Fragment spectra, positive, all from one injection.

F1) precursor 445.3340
55.0182,"90" [C3H3O+]
57.0701,"3"
68.9204,"5"
71.0856,"2"
73.0284,"4" [C3H5O2+]
89.0056,"21" [C3H5OS+]
115.0213,"26" [C5H7OS+]
119.0163,"3"
143.0163,"100" [C6H7O2S+]
175.0422,"10" [C7H11O3S+]
194.1179,"2"
195.1226,"3"
Assignment: Likely methyl 3-(3-octadecoxy-3-oxopropyl)sulfanylpropanoate, CCCCCCCCCCCCCCCCCCOC(=O)CCSCCC(=O)OC or a close isomer (C25H48O4S, [M+H]+).
Possible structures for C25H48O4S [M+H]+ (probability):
  methyl 3-(3-octadecoxy-3-oxopropyl)sulfanylpropanoate, CCCCCCCCCCCCCCCCCCOC(=O)CCSCCC(=O)OC: 0.76
  not listed: 0.24

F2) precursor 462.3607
55.0181,"39" [C3H3O+]
68.9344,"11"
89.0055,"8" [C3H5OS+]
115.0209,"15" [C5H7OS+]
143.0159,"100" [C6H7O2S+]
175.0422,"23" [C7H11O3S+]
193.0524,"6" [C7H13O4S+]
194.1173,"5" [C11H16NO2+]
195.1222,"6"
413.3055,"3"
Assignment: Likely methyl 3-(3-octadecoxy-3-oxopropyl)sulfanylpropanoate, CCCCCCCCCCCCCCCCCCOC(=O)CCSCCC(=O)OC or a close isomer (C25H48O4S, [M+NH4]+). Class: Carboxylic acids and derivatives.
Possible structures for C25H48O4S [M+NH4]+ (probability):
  methyl 3-(3-octadecoxy-3-oxopropyl)sulfanylpropanoate, CCCCCCCCCCCCCCCCCCOC(=O)CCSCCC(=O)OC: 0.70
  not listed: 0.30

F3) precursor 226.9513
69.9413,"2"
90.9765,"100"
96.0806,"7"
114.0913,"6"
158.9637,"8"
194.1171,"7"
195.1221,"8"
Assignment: Unassigned.
